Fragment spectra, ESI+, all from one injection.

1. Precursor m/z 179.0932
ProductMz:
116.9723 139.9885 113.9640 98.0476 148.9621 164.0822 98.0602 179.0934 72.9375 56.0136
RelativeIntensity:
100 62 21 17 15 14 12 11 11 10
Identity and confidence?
Best ion formula, uncertain: C8H11N4O+. The call may need more than this one scan. Some main peaks are unassigned, so the spectrum may be mixed. Retention time: 6.7 min.

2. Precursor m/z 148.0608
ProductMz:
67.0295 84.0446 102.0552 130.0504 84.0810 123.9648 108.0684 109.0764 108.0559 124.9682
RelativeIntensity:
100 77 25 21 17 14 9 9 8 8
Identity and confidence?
Ion formula C5H10NO4+; adduct and structure open. Retention time: 6.7 min.

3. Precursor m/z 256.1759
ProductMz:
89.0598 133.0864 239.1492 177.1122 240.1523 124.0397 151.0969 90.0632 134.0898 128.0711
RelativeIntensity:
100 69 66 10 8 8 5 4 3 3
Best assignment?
[M+NH4]+ of C10H22O6, probably pentaethylene glycol, OCCOCCOCCOCCOCCO. Likely class: Organooxygen compounds. Confidence 0.89. Retention time: 6.7 min.
Structure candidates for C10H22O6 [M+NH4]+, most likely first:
- pentaethylene glycol, OCCOCCOCCOCCOCCO, p=89%
- something else, p=11%
Peak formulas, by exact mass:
- 89.0598: C4H9O2+ (*CCOCCO)
- 133.0864: C6H13O3+ (*CCOCCOCCO)
- 151.0969: C6H15O4+ (*OCCOCCOCCO)
- 177.1122: C8H17O4+ (*CCOCCOCCOCCO)
- 239.1492: C10H23O6+

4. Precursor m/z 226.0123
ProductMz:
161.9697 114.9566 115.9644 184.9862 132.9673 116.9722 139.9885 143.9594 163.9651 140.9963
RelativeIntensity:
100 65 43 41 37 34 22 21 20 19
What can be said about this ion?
Likely inorganic or metal-containing ion. Confidence 0.80. Retention time: 6.7 min.

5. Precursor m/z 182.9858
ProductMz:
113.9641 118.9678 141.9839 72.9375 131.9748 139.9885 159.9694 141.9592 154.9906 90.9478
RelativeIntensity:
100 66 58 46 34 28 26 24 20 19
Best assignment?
Likely inorganic or metal-containing ion. Confidence 0.80. Retention time: 6.8 min.

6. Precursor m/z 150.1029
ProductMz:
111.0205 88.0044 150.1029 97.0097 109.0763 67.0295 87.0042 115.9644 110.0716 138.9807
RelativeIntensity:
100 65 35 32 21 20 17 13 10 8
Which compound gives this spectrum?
Best ion formula, uncertain: C8H12N3+. The call may need more than this one scan. Some main peaks are unassigned, so the spectrum may be mixed. Retention time: 6.8 min.

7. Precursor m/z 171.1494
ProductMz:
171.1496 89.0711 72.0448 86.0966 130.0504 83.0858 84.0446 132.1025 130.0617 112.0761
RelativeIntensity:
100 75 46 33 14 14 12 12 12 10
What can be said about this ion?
C9H19N2O+; most likely C9H18N2O as [M+H]+. No structure assigned. Confidence 0.89. Retention time: 6.8 min.
Structure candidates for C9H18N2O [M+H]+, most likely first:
- 3-Cyclohexyl-1,1-dimethylurea, CN(C)C(=O)NC1CCCCC1, p=45%
- something else, p=55%
Peak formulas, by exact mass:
- 72.0448: C3H6NO+
- 83.0858: C6H11+
- 84.0446: C4H6NO+
- 86.0966: C5H12N+
- 89.0711: C3H9N2O+
- 112.0761: C6H10NO+
- 171.1496: C9H19N2O+ (precursor)

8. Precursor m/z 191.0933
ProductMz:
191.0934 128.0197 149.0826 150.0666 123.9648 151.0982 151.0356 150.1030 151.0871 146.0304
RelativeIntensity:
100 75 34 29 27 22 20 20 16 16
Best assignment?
Best ion formula, uncertain: C9H11N4O+. The call may need more than this one scan. Retention time: 6.8 min.

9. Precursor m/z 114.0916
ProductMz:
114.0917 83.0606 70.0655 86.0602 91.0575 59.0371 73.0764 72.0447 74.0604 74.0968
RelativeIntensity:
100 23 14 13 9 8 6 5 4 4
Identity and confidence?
C6H12NO+; most likely C6H11NO as [M+H]+. No structure assigned. Confidence 0.75. Retention time: 6.9 min.
Structure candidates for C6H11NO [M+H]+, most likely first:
- Caprolactam, OC1=NCCCCC1, p=48%
- 3-iminohexan-2-one, CCCC(=N)C(C)=O, p=6%
- something else, p=46%
Peak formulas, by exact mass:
- 70.0655: C4H8N+
- 72.0447: C3H6NO+
- 74.0604: C3H8NO+
- 86.0602: C4H8NO+
- 114.0917: C6H12NO+ (precursor)

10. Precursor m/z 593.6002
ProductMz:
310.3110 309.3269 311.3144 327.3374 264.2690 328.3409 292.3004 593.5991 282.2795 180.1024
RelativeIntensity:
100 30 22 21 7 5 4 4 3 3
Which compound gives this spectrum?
Likely CCCCCCCCCCCCCCCCCC(=O)NCCNC(=O)CCCCCCCCCCCCCCCCC or a close isomer (C38H76N2O2, [M+H]+). Likely class: Fatty Acyls. Confidence 0.75. Retention time: 6.9 min.
Structure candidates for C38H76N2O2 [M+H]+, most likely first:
- CCCCCCCCCCCCCCCCCC(=O)NCCNC(=O)CCCCCCCCCCCCCCCCC, p=75%
- something else, p=25%
Peak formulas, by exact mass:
- 264.2690: C18H34N+
- 292.3004: C20H38N+
- 309.3269: C20H41N2+
- 310.3110: C20H40NO+
- 327.3374: C20H43N2O+
- 593.5991: C38H77N2O2+ (precursor)

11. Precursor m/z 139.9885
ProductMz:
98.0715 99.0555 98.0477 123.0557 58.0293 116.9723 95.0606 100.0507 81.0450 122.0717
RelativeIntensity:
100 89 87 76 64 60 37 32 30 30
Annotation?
No confident formula. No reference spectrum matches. Retention time: 6.9 min.

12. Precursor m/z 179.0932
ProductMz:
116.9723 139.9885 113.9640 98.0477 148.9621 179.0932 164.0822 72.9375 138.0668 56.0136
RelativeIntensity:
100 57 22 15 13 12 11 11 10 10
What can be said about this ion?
Fragments with one fitting formula: 138.0668 C6H8N3O+, 56.0136 C2H2NO+. No confident formula. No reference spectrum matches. Retention time: 6.9 min.

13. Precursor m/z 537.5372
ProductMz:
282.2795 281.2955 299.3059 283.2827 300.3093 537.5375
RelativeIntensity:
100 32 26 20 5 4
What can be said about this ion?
[M+H]+ of C34H68N2O2; a weak lead is N-[2-(hexadecanoylamino)ethyl]hexadecanamide, CCCCCCCCCCCCCCCC(=O)NCCNC(=O)CCCCCCCCCCCCCCC or something close to it. Likely class: Fatty Acyls. Confidence 0.68. Retention time: 6.9 min.
Structure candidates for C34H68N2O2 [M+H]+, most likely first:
- N-[2-(hexadecanoylamino)ethyl]hexadecanamide, CCCCCCCCCCCCCCCC(=O)NCCNC(=O)CCCCCCCCCCCCCCC, p=68%
- something else, p=32%
Peak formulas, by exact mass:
- 281.2955: C18H37N2+
- 282.2795: C18H36NO+
- 299.3059: C18H39N2O+
- 537.5375: C34H69N2O2+ (precursor)

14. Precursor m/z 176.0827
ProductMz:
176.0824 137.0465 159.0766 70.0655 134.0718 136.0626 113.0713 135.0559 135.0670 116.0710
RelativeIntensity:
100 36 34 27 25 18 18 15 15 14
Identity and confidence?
Best ion formula, uncertain: C9H10N3O+. A better scan would help confirm this. Retention time: 6.9 min.

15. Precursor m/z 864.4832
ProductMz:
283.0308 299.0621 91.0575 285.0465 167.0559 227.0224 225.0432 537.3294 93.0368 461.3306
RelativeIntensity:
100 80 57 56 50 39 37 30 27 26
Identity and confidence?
No confident formula. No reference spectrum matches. Retention time: 6.9 min.

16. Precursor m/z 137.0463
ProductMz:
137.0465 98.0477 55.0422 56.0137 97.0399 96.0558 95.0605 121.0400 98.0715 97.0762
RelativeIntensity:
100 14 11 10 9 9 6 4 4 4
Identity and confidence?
C5H5N4O+; most likely C5H4N4O as [M+H]+. No structure assigned. Retention time: 6.9 min.

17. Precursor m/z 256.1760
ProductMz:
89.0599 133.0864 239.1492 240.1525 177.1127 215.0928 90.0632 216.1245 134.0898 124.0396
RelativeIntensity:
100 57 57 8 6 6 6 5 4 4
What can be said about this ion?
[M+NH4]+ of C10H22O6, probably pentaethylene glycol, OCCOCCOCCOCCOCCO. Likely class: Organooxygen compounds. Confidence 0.89. Retention time: 7.0 min.
Structure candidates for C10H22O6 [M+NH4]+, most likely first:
- pentaethylene glycol, OCCOCCOCCOCCOCCO, p=89%
- something else, p=11%
Peak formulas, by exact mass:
- 89.0599: C4H9O2+ (*CCOCCO)
- 133.0864: C6H13O3+ (*CCOCCOCCO)
- 177.1127: C8H17O4+ (*CCOCCOCCOCCO)
- 239.1492: C10H23O6+

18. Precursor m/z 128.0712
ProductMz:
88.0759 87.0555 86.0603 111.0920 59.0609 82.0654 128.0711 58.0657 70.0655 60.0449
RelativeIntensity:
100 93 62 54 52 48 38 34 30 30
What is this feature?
Best ion formula, uncertain: C6H10NO2+. Confidence 0.76. Retention time: 7.0 min.
Peak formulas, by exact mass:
- 58.0657: C3H8N+
- 60.0449: C2H6NO+
- 70.0655: C4H8N+
- 82.0654: C5H8N+
- 86.0603: C4H8NO+
- 128.0711: C6H10NO2+ (precursor)

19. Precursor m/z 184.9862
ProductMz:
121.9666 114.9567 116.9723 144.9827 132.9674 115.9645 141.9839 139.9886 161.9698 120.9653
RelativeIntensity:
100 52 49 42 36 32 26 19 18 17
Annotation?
Likely inorganic or metal-containing ion. Confidence 0.80. Retention time: 7.0 min.

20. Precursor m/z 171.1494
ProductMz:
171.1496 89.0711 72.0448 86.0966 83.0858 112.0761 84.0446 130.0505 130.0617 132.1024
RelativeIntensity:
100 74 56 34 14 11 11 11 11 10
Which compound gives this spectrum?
C9H19N2O+; most likely C9H18N2O as [M+H]+. No structure assigned. Confidence 0.89. Retention time: 7.0 min.
Structure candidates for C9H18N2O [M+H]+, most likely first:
- 3-Cyclohexyl-1,1-dimethylurea, CN(C)C(=O)NC1CCCCC1, p=45%
- something else, p=55%
Peak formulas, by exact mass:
- 72.0448: C3H6NO+
- 83.0858: C6H11+
- 84.0446: C4H6NO+
- 86.0966: C5H12N+
- 89.0711: C3H9N2O+
- 112.0761: C6H10NO+
- 171.1496: C9H19N2O+ (precursor)

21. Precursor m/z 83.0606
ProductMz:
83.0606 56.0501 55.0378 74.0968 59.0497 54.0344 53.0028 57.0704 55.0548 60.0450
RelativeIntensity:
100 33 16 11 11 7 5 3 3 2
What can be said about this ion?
C4H7N2+; most likely C4H6N2 as [M+H]+. No structure assigned. Retention time: 7.0 min.

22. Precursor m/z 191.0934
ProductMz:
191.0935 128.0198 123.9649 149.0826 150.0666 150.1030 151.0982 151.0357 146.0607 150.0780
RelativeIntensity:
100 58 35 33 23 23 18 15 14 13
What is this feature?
Best ion formula, uncertain: C9H11N4O+. The call may need more than this one scan. Retention time: 7.0 min.

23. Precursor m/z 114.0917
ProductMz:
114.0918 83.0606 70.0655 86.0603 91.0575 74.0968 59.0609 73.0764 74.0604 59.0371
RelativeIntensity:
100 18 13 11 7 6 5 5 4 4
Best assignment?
C6H12NO+; most likely C6H11NO as [M+H]+. No structure assigned. Confidence 0.75. Retention time: 7.0 min.
Structure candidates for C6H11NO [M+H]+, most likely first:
- Caprolactam, OC1=NCCCCC1, p=48%
- 3-iminohexan-2-one, CCCC(=N)C(C)=O, p=6%
- something else, p=46%
Peak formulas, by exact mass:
- 70.0655: C4H8N+
- 74.0604: C3H8NO+
- 86.0603: C4H8NO+
- 114.0918: C6H12NO+ (precursor)

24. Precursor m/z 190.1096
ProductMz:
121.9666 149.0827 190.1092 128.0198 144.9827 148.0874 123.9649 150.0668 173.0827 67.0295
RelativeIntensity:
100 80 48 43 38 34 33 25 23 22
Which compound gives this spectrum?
Best ion formula, uncertain: C9H12N5+. Retention time: 7.1 min.

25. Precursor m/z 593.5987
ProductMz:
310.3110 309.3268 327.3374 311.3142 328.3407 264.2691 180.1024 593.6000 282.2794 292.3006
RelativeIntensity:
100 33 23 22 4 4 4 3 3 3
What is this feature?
Likely CCCCCCCCCCCCCCCCCC(=O)NCCNC(=O)CCCCCCCCCCCCCCCCC or a close isomer (C38H76N2O2, [M+H]+). Likely class: Fatty Acyls. Confidence 0.75. Retention time: 7.1 min.
Structure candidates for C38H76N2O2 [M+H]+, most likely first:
- CCCCCCCCCCCCCCCCCC(=O)NCCNC(=O)CCCCCCCCCCCCCCCCC, p=75%
- something else, p=25%
Peak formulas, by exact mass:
- 309.3268: C20H41N2+
- 310.3110: C20H40NO+
- 327.3374: C20H43N2O+
- 593.6000: C38H77N2O2+ (precursor)

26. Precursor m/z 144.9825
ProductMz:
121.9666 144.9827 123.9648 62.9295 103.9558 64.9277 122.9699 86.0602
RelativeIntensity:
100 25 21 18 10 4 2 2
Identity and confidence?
Likely inorganic or metal-containing ion. Confidence 0.80. Retention time: 7.1 min.

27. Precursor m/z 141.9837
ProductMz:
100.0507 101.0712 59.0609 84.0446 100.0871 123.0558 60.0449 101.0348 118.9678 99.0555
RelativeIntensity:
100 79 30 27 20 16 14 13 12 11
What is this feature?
No confident formula. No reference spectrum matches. Retention time: 7.1 min.

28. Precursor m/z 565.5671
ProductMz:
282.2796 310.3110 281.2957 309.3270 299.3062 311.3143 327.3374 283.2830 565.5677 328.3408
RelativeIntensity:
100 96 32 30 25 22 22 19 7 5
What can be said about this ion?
Likely N-[2-(hexadecanoylamino)ethyl]octadecanamide, CCCCCCCCCCCCCCCCCC(=O)NCCNC(=O)CCCCCCCCCCCCCCC or a close isomer (C36H72N2O2, [M+H]+). Likely class: Fatty Acyls. Confidence 0.73. Retention time: 7.1 min.
Structure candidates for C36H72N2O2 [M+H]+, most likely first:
- N-[2-(hexadecanoylamino)ethyl]octadecanamide, CCCCCCCCCCCCCCCCCC(=O)NCCNC(=O)CCCCCCCCCCCCCCC, p=73%
- something else, p=27%
Peak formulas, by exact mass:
- 281.2957: C18H37N2+
- 282.2796: C18H36NO+
- 299.3062: C18H39N2O+
- 309.3270: C20H41N2+
- 310.3110: C20H40NO+
- 327.3374: C20H43N2O+
- 565.5677: C36H73N2O2+ (precursor)

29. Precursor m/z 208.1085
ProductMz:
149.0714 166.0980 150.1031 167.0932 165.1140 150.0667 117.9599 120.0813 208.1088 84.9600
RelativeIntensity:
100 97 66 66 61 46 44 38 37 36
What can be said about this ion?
Best ion formula, uncertain: C10H14N3O2+. The call may need more than this one scan. Confidence 0.75. Retention time: 7.1 min.
Peak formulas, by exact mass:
- 120.0813: C8H10N+
- 149.0714: C8H9N2O+
- 150.0667: C7H8N3O+
- 150.1031: C8H12N3+
- 166.0980: C8H12N3O+
- 208.1088: C10H14N3O2+ (precursor)

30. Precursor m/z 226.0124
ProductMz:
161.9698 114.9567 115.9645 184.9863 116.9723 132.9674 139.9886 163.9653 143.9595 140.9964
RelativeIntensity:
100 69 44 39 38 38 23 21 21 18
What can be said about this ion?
Likely inorganic or metal-containing ion. Confidence 0.80. Retention time: 7.1 min.

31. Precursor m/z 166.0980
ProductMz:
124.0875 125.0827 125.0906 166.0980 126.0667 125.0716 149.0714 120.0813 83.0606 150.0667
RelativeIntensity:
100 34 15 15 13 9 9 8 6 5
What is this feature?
C8H12N3O+; most likely C8H11N3O as [M+H]+. No structure assigned. Confidence 0.88. Retention time: 7.1 min.
Structure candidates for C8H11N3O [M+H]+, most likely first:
- N-(2,5-dimethylpyrimidin-4-yl)acetamide, CC(=O)Nc1nc(C)ncc1C (in silico), p=9%
- CC(=O)Nc1cnc(C)nc1C (in silico), p=4%
- CC(=O)Nc1nc(C)cnc1C (in silico), p=4%
- something else, p=83%
Peak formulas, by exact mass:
- 83.0606: C4H7N2+
- 124.0875: C6H10N3+
- 125.0716: C6H9N2O+
- 126.0667: C5H8N3O+
- 149.0714: C8H9N2O+
- 150.0667: C7H8N3O+
- 166.0980: C8H12N3O+ (precursor)

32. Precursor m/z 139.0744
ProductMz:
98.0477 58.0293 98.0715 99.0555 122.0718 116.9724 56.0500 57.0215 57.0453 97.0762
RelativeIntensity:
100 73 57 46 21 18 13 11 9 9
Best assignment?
Fragments with one fitting formula: 122.0718 C6H8N3+, 99.0555 C4H7N2O+, 98.0715 C4H8N3+, 97.0762 C5H9N2+. No confident formula. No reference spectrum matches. Retention time: 7.1 min.

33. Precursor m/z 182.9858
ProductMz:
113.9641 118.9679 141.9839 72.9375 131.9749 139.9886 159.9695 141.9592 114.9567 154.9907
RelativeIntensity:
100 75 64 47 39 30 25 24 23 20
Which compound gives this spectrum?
Likely inorganic or metal-containing ion. Confidence 0.80. Retention time: 7.2 min.

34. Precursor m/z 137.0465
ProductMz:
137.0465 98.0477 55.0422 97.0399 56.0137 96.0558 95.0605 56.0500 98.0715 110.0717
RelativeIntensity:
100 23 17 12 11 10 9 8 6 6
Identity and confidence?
C5H5N4O+; most likely C5H4N4O as [M+H]+. No structure assigned. Retention time: 7.2 min.

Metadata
Species: Mus musculus
Instrument: Q-Exactive
Study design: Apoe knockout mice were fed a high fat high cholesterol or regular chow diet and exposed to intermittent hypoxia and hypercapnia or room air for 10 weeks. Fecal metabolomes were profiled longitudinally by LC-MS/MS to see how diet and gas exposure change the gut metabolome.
Genotype: Apoe knockout
Material: feces
Study: ApoEKO IHC mousegut
